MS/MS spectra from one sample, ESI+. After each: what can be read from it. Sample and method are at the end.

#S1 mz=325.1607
major (>10%): 88.040 [C3H6NO2+] / 89.060 [C4H9O2+] / 133.086 [C6H13O3+ loss of C6H12N2O5] / 136.076 [C8H10NO+ loss of C4H15NO7] / 153.102 [C8H13N2O+ loss of C4H12O7] / 239.149 [C10H23O6+ loss of C2H2N2O2] / 278.139 / 307.128
minor (<10%): 108.081 / 124.076 [C7H10NO+] / 150.078 / 151.097 [C6H15O4+ loss of C6H10N2O4] / 155.071 [C8H11O3+ loss of C4H14N2O5] / 173.096 / 177.113 [C8H17O4+ loss of C4H8N2O4] / 190.123 / 191.106 / 195.123 / 201.091 / 215.107 / 218.118 / 243.101 / 250.145 / 261.119 / 262.108 / 265.118 / 275.102 / 279.135 / 280.118 / 282.154 / 289.115 / 290.104 / 293.114 / 307.089 / 307.166 / 308.114
What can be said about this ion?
Best ion formula, uncertain: C12H25N2O8+. tR 3.1 min.

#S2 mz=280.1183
major (>10%): 147.092 / 165.103 / 202.086 [C12H12NO2+ loss of C2H6O3] / 234.112 [C13H16NO3+ loss of CH2O2] / 244.097 [C14H14NO3+ loss of 2 H2O] / 248.092 [C13H14NO4+ loss of CH4O] / 262.072 / 262.108 [C14H16NO4+ loss of H2O] / 262.145 / 262.181 / 280.119 [C14H18NO5+ precursor]
minor (<10%): 95.049 [C6H7O+ loss of C8H11NO4] / 124.076 [C7H10NO+ loss of C7H8O4] / 129.055 [C6H9O3+ loss of C8H9NO2] / 138.092 / 160.076 [C10H10NO+ loss of C4H8O4] / 174.091 [C11H12NO+ loss of C3H6O4] / 176.106 / 180.101 / 188.071 [C11H10NO2+ loss of C3H8O3] / 188.107 [C12H14NO+ loss of C2H4O4] / 189.078 / 192.102 [C11H14NO2+ loss of C3H4O3] / 206.118 / 216.102 [C13H14NO2+ loss of CH2O2 + H2O] / 218.117 / 220.061 [C11H10NO4+ loss of C3H8O] / 220.096 / 220.132 / 230.081 [C13H12NO3+ loss of CH6O2] / 234.077 / 234.150 / 244.135 / 252.124 [C13H18NO4+ loss of CO] / 262.957 / 263.140
What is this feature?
Best ion formula, uncertain: C14H18NO5+. Possibly formed in the source. tR 3.1 min.

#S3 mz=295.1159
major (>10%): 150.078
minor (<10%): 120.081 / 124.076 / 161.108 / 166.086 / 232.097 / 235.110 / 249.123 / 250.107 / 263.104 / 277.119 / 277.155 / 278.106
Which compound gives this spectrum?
Low-mass fragments fit 161.108 C10H13N2+, 150.078 C6H8N5+, 120.081 C8H10N+. tR 3.1 min.

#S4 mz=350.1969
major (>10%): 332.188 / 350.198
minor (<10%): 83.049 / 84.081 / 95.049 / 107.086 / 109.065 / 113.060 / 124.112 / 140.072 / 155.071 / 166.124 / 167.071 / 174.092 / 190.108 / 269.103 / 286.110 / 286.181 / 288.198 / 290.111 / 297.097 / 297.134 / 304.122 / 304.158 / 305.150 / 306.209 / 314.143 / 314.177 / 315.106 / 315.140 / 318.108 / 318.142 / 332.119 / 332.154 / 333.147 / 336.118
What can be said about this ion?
Best ion formula, uncertain: C19H28NO5+. tR 3.1 min.

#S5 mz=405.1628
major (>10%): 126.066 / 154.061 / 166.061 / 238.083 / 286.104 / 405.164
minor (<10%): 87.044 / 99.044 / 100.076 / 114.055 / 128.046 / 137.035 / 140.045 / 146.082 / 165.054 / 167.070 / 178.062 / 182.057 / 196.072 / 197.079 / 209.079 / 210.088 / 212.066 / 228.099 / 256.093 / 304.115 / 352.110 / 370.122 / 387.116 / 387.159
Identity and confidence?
Low-mass fragments fit 154.061 C6H8N3O2+, 146.082 C6H12NO3+, 126.066 C5H8N3O+, 100.076 C5H10NO+. tR 3.1 min.

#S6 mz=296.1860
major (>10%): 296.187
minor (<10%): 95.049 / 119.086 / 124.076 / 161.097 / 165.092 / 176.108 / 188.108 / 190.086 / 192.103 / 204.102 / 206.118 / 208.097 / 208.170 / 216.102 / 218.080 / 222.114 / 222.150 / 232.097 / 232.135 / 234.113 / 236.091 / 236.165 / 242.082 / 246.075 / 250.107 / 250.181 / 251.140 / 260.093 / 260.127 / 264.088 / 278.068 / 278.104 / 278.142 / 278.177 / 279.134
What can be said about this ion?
Best ion formula, uncertain: C16H26NO4+. tR 3.0 min.

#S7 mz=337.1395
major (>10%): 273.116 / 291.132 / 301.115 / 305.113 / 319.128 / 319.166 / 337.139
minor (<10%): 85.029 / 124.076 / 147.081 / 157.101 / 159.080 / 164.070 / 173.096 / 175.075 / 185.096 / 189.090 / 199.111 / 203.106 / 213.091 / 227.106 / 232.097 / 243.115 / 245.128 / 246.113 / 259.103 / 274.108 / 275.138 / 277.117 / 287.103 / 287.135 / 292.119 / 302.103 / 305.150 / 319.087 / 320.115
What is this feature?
Composition C16H21N2O6+; not identified further. tR 3.2 min.

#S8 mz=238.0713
major (>10%): 220.061 [C11H10NO4+ loss of H2O] / 220.096 / 238.071 [C11H12NO5+ precursor]
minor (<10%): 105.070 / 107.086 / 111.068 / 133.101 / 134.060 [C8H8NO+ loss of C3H4O4] / 136.076 / 146.060 / 150.091 [C9H12NO+ loss of C2O4] / 164.071 / 164.106 / 166.123 / 174.091 / 176.071 / 176.107 / 176.143 / 178.050 / 178.085 / 178.123 / 178.135 / 192.065 [C10H10NO3+ loss of CH2O2] / 192.101 / 192.139 / 194.118 / 202.050 [C11H8NO3+ loss of 2 H2O] / 202.087 / 202.123 / 206.081 / 206.118 / 208.119 / 210.113 / 220.134 / 220.150 / 220.171
What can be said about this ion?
Best ion formula, uncertain: C11H12NO5+. tR 3.2 min.

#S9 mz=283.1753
major (>10%): 89.060 [C4H9O2+ (piece *CCOCCO)] / 133.086 [C6H13O3+ (piece *CCOCCOCCO)] / 177.113 [C8H17O4+ (piece *CCOCCOCCOCCO)] / 265.118
minor (<10%): 93.070 / 107.070 / 107.086 [C8H11+ loss of C4H16O7] / 109.065 / 119.085 / 124.076 / 135.081 [C9H11O+ loss of C3H16O6] / 149.097 / 159.081 / 161.097 / 163.075 / 173.097 / 175.075 / 177.091 / 178.086 / 191.106 / 192.102 / 195.077 / 201.091 / 219.064 / 219.103 / 220.098 / 223.038 / 237.074 / 237.125 / 238.107 / 247.099 / 248.093 / 251.103 / 265.155 / 266.102 / 266.139
Annotation?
[M+H]+ of C12H26O7, probably Hexaethylene glycol, OCCOCCOCCOCCOCCOCCO. tR 3.2 min.
Possible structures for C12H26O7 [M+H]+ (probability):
0.79 Hexaethylene glycol, OCCOCCOCCOCCOCCOCCO
0.21 none of these

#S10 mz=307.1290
major (>10%): 261.125 / 289.118 [C15H17N2O4+ loss of H2O] / 289.155 / 307.129 [C15H19N2O5+ precursor]
minor (<10%): 95.049 [C6H7O+] / 104.026 [C7H4O+•] / 109.065 [C7H9O+ loss of C8H10N2O4] / 110.060 [C6H8NO+ loss of C9H11NO4] / 124.076 [C7H10NO+ loss of C8H9NO4] / 135.081 [C9H11O+ loss of C6H8N2O4] / 145.101 [C11H13+ loss of C4H6N2O5] / 153.055 [C8H9O3+ loss of C7H10N2O2] / 157.102 [C12H13+ loss of C3H6N2O5] / 159.081 [C11H11O+ loss of C4H8N2O4] / 161.096 [C11H13O+ loss of C4H6N2O4] / 173.096 [C12H13O+ loss of C3H6N2O4] / 187.112 [C13H15O+ loss of C2H4N2O4] / 201.089 / 215.104 / 216.102 [C13H14NO2+ loss of C2H5NO3] / 218.118 [C13H16NO2+ loss of C2H3NO3] / 229.099 / 243.112 [C14H15N2O2+ loss of CH2O2 + H2O] / 244.097 [C14H14NO3+ loss of CH5NO2] / 245.132 / 246.113 [C14H16NO3+ loss of CH3NO2] / 247.108 [C13H15N2O3+ loss of C2H4O2] / 262.106 / 263.140 [C14H19N2O3+ loss of CO2] / 271.106 / 271.142 / 272.093 [C15H14NO4+ loss of H2O + NH3] / 275.104 [C14H15N2O4+ loss of CH4O] / 275.139 / 289.081 / 290.103 [C15H16NO5+ loss of NH3]
Best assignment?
Best ion formula, uncertain: C15H19N2O5+. tR 3.2 min.

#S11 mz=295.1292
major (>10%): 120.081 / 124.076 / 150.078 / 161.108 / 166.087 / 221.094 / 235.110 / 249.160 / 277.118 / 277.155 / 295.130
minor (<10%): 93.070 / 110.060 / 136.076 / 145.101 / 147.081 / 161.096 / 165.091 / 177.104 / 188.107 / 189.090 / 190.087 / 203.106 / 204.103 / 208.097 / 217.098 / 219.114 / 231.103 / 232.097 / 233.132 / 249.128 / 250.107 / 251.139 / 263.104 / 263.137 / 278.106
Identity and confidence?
Composition C14H19N2O5+; not identified further. tR 3.1 min.

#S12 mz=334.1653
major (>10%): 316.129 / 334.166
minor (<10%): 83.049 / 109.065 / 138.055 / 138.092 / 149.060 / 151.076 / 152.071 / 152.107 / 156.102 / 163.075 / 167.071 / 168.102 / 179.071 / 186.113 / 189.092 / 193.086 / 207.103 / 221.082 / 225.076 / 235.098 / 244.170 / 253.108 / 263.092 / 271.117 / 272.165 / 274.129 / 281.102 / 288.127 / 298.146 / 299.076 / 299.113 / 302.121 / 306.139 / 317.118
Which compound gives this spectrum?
Best ion formula, uncertain: C18H24NO5+. A better scan would help confirm this. tR 3.0 min.

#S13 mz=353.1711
major (>10%): 219.114 [C12H15N2O2+ loss of C5H10O4] / 353.171 [C17H25N2O6+ precursor]
minor (<10%): 109.065 [C7H9O+] / 124.076 [C7H10NO+] / 143.086 [C11H11+] / 157.102 [C12H13+ loss of C5H12N2O6] / 173.097 [C12H13O+ loss of C5H12N2O5] / 185.096 [C13H13O+ loss of C4H12N2O5] / 187.075 [C12H11O2+ loss of C5H14N2O4] / 187.111 [C13H15O+ loss of C4H10N2O5] / 189.091 [C12H13O2+ loss of C5H12N2O4] / 201.090 / 215.106 [C14H15O2+ loss of C3H10N2O4] / 229.085 [C14H13O3+ loss of C3H12N2O3] / 229.121 / 243.100 / 245.115 / 247.098 / 261.115 / 271.098 [C16H15O4+ loss of CH10N2O2] / 271.134 / 275.097 / 275.139 [C15H19N2O3+ loss of C2H6O3] / 289.111 / 293.111 / 303.134 [C16H19N2O4+ loss of CH6O2] / 307.125 / 317.107 / 317.146 / 318.098 / 321.108 / 321.146 / 335.121 / 335.160 [C17H23N2O5+ loss of H2O] / 336.108 / 336.145 [C17H22NO6+ loss of NH3]
What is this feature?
Best ion formula, uncertain: C17H25N2O6+. A better scan would help confirm this. tR 3.2 min.
Possible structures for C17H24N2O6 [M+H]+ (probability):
0.16 CCn1c(=O)c(=O)n(CC(O)C(O)C(O)CO)c2cc(C)c(C)cc21
0.05 COC(=O)CCN(CCOC(C)=O)c1cc(NC(C)=O)ccc1OC
0.79 none of these

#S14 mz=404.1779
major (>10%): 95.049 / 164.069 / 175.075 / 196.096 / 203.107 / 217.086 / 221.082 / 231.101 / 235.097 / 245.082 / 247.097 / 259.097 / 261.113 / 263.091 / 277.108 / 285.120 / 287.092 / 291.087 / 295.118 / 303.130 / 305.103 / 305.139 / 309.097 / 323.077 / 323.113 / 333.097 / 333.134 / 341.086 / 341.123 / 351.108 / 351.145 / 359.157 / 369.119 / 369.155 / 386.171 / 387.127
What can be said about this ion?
Reads as metal adduct ion. tR 3.1 min.

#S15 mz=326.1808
major (>10%): 88.039 [C3H6NO2+] / 89.060 [C4H9O2+ (piece *CCOCCO)] / 133.086 [C6H13O3+ (piece *CCOCCOCCO)] / 177.112 [C8H17O4+ (piece *CCOCCOCCOCCO)] / 283.176 [C12H27O7+ loss of HNCO] / 308.113
minor (<10%): 87.044 / 107.070 / 119.086 / 158.085 / 159.068 / 176.094 / 195.123 / 214.145 / 220.097 / 234.112 / 237.069 / 238.054 / 239.150 [C10H23O6+ (piece *OCCOCCOCCOCCOCCO)] / 248.091 / 255.080 / 258.134 / 262.109 / 280.119 / 290.103 / 294.095 / 308.150 / 308.187 / 308.223 / 309.100 / 309.140
Annotation?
[M+H]+ of C13H27NO8, probably NC(=O)OCCOCCOCCOCCOCCOCCO. Likely class: Carboxylic acids and derivatives. tR 3.2 min.
Possible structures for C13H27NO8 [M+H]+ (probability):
0.70 NC(=O)OCCOCCOCCOCCOCCOCCO
0.30 none of these

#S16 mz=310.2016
major (>10%): 124.112 [C8H14N+ loss of C9H14O4] / 310.202 [C17H28NO4+ precursor]
minor (<10%): 124.076 [C7H10NO+ loss of C10H18O3] / 152.070 [C8H10NO2+ loss of C9H18O2] / 175.076 / 184.134 [C10H18NO2+ loss of C7H10O2] / 192.102 [C11H14NO2+ loss of C6H14O2] / 202.086 / 204.102 / 206.082 / 218.082 / 218.117 / 220.097 / 232.098 / 236.092 / 238.108 [C12H16NO4+ loss of C5H12] / 246.075 / 246.112 / 248.127 / 250.106 / 264.089 / 264.121 / 266.102 / 266.212 [C16H28NO2+ loss of CO2] / 274.072 / 274.108 / 278.104 / 278.140 / 282.134 / 282.218 / 292.082 / 292.119 / 292.156 / 292.192 [C17H26NO3+ loss of H2O] / 293.115 / 293.150
What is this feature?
Best ion formula, uncertain: C17H28NO4+. A better scan would help confirm this. tR 3.0 min.

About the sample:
Source given for the study: environmental samples
Acquired on: Q Exactive
Study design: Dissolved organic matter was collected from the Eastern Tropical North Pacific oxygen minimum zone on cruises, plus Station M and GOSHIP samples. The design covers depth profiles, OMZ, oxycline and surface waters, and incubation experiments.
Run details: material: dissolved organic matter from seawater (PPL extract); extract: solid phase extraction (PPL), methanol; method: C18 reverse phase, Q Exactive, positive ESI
Project: Lab ETNP 2017 and 2018
